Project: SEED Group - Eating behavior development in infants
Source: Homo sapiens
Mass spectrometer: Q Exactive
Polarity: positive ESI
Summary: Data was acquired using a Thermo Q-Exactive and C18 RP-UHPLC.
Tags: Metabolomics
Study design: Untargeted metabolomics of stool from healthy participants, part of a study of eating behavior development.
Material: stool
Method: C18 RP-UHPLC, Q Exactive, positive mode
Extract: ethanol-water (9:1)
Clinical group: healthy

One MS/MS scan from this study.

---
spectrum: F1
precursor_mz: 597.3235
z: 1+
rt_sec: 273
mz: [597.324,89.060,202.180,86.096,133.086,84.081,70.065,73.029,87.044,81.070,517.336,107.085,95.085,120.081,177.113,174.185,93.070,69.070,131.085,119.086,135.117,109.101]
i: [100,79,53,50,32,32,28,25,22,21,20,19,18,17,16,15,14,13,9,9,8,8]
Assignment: Fragments with one fitting formula: 174.185 C10H24NO+, 135.117 C10H15+, 131.085 C10H11+, 120.081 C8H10N+, 119.086 C9H11+, 109.101 C8H13+, 107.085 C8H11+, 95.085 C7H11+, 93.070 C7H9+, 89.060 C4H9O2+, 87.044 C4H7O2+, 86.096 C5H12N+, 84.081 C5H10N+, 81.070 C6H9+, 73.029 C3H5O2+, 70.065 C4H8N+, 69.070 C5H9+. Ranked ion formulas (unconfirmed): C26H49N2O13+, score 0.36. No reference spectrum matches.
